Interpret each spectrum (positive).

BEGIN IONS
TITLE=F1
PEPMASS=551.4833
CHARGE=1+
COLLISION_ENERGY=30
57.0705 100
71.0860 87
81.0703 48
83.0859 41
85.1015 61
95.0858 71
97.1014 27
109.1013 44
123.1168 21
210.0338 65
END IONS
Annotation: Fragments with one fitting formula: 123.1168 C9H15+, 109.1013 C8H13+, 97.1014 C7H13+, 95.0858 C7H11+, 85.1015 C6H13+, 83.0859 C6H11+, 81.0703 C6H9+, 71.0860 C5H11+. RT 20.4 min.

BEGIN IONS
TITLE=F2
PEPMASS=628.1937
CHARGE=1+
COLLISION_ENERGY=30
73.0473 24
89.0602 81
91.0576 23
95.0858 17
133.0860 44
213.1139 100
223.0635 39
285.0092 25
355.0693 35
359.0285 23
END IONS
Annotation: Fragments with one fitting formula: 133.0860 C6H13O3+, 95.0858 C7H11+, 89.0602 C4H9O2+. Commonly read as 133.0860 (polyethylene glycol unit), 89.0602 (polyethylene glycol unit), though other structures fit. RT 20.4 min.

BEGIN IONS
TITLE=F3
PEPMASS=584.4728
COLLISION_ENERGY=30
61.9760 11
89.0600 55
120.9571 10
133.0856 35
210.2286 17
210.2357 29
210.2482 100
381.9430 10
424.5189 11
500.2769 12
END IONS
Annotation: Ion C30H66NO9+, likely [M+NH4]+ of C30H62O9; structure open. Some main peaks are unassigned, so the spectrum may be mixed. RT 20.4 min.

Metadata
Instrument: Thermo Q Exactive HF-X Orbitrap
Preparation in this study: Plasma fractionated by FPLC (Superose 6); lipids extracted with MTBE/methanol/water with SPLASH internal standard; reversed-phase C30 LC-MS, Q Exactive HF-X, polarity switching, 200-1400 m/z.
Sample metadata: run type: pooled QC; method: reversed phase C30, polarity switching; material: Blood (plasma); sec fraction: QC Pool; sample source: Plasma VLDL Fraction
Title: Lipidomics characterization from plasma VLDL fractions isolated from human PNPLA3 wild type and human PNPLA3(I148M) knock in mice.
